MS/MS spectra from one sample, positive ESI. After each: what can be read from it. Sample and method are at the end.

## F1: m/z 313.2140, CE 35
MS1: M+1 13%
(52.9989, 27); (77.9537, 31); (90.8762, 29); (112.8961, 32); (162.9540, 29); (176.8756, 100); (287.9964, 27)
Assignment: The ion is C16H34KO3+. Another ion of the same compound would help confirm this. Some main peaks are unassigned, so the spectrum may be mixed. Eluted at 855 s.

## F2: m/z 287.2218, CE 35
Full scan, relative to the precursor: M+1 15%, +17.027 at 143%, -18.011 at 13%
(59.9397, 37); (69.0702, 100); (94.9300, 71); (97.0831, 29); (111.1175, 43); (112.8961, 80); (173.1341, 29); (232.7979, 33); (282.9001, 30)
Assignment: Likely 2,2,4-Trimethyl-1,3-pentadienol diisobutyrate, CC(C)C(=O)OCC(C)(C)C(OC(=O)C(C)C)C(C)C (C16H30O4, [M+H]+). Some main peaks are unassigned, so the spectrum may be mixed. Eluted at 856 s.

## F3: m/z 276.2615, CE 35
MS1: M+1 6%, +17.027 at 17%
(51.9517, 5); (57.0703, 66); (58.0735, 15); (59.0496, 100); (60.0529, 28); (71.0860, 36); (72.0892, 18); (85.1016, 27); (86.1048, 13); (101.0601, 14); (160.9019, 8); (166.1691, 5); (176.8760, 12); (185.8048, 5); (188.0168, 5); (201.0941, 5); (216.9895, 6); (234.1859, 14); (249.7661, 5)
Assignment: C16H35O3+; most likely C16H34O3 as [M+H]+. No structure assigned. What was isolated is the M+1 isotope of that ion. Eluted at 857 s.

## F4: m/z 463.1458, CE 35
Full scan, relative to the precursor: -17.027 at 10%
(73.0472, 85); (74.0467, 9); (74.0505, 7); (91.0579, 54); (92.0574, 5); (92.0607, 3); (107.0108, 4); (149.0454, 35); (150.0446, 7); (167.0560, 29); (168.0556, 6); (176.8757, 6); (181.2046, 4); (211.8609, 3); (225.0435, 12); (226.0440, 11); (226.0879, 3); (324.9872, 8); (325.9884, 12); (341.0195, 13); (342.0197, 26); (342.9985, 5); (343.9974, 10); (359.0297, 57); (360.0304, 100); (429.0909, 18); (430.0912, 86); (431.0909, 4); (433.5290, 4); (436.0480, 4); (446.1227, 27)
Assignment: Likely siloxane background ion. Eluted at 857 s.

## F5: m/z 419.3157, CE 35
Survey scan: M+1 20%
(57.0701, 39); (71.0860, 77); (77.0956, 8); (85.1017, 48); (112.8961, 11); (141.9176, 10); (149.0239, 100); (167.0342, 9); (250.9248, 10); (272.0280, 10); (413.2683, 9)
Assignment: Candidate ion formulas, none certain: C26H43O4+ (score 0.87, explains 65%). If C26H43O4+: fragment formulas: 167.0342 C8H7O4+, 149.0239 C8H5O3+, 85.1017 C6H13+, 71.0860 C5H11+, 57.0701 C4H9+. Eluted at 857 s.

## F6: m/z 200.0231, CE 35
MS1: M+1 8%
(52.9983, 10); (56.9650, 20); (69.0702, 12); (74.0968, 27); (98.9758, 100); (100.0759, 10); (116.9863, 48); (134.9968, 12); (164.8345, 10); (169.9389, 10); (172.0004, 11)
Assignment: Likely inorganic or metal-containing ion. Eluted at 857 s.

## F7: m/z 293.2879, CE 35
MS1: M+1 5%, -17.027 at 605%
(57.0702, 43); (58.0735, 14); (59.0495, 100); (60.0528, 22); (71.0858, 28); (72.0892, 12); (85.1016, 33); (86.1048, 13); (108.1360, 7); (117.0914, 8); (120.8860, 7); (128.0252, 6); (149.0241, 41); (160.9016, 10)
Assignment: C16H38NO3+; most likely C16H34O3 as [M+NH4]+. No structure assigned. What was isolated is the M+1 isotope of that ion. Eluted at 857 s.

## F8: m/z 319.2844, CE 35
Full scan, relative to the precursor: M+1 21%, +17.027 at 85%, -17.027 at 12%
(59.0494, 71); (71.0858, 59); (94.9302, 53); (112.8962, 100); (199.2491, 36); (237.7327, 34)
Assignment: Tentative composition C18H39O4+. Another ion of the same compound would help confirm this. Some main peaks are unassigned, so the spectrum may be mixed. Eluted at 857 s.

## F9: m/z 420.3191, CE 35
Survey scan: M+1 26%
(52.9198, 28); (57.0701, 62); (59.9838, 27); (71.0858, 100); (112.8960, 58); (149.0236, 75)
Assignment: C26H43O4+; most likely C26H42O4 as [M+H]+. No structure assigned. Likely class: Benzene and substituted derivatives. What was isolated is the M+1 isotope of that ion. Eluted at 858 s.

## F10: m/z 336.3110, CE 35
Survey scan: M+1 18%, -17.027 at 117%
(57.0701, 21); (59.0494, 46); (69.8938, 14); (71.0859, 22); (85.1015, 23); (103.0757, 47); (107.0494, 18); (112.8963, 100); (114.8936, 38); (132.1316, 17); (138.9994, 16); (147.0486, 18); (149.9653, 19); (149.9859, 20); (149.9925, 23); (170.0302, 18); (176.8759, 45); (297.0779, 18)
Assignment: C18H42NO4+; most likely C18H38O4 as [M+NH4]+. No structure assigned. Some main peaks are unassigned, so the spectrum may be mixed. Eluted at 858 s.

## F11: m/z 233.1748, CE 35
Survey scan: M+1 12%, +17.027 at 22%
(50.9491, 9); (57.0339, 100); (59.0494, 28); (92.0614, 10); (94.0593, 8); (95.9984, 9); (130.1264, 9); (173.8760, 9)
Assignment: Tentative composition C12H25O4+. Eluted at 858 s.
Peak formulas, by exact mass: 59.0494 = C3H7O+; 57.0339 = C3H5O+

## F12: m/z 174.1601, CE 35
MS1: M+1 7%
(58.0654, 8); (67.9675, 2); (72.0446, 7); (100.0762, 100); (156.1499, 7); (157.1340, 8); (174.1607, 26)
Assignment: Tentatively N-[3-(3-aminopropylamino)propyl]acetamide, CC(=O)NCCCNCCCN (C8H19N3O, [M+H]+). Likely class: Carboxylic acids and derivatives. Eluted at 858 s.
Ranked candidates for C8H19N3O [M+H]+: N-[3-(3-aminopropylamino)propyl]acetamide, CC(=O)NCCCNCCCN, p=0.52; something else, p=0.48
Peak formulas, by exact mass: 174.1607 = precursor; 157.1340 = C8H17N2O+ loss of NH3; 156.1499 = C8H18N3+ loss of H2O; 100.0762 = C5H10NO+ loss of C3H10N2; 72.0446 = C3H6NO+; 58.0654 = C3H8N+

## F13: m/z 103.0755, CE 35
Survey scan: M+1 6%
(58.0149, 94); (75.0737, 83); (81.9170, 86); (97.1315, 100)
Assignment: The ion is C5H11O2+. Possibly formed in the source. Some main peaks are unassigned, so the spectrum may be mixed. Eluted at 859 s.

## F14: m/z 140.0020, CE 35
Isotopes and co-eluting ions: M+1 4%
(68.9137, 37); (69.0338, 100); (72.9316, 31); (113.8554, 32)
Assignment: Likely inorganic or metal-containing ion. Eluted at 859 s.

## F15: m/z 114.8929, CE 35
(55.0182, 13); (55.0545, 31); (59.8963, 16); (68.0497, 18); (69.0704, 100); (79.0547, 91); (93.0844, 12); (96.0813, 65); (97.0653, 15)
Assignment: No confident match or formula. The spectrum may be mixed. Eluted at 859 s.

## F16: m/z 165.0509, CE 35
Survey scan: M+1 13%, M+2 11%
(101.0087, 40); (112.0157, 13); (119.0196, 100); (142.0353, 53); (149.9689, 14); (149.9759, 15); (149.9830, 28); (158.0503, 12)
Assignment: Reads as magnesium adduct ion (MgC6H9N2O2+). Eluted at 859 s.

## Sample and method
Sample origin: Vibrio cholerae
Instrument: Thermo Fusion Orbitrap
Method: hilic pos
Material: bacterial cells
Strain: N16961 background
Run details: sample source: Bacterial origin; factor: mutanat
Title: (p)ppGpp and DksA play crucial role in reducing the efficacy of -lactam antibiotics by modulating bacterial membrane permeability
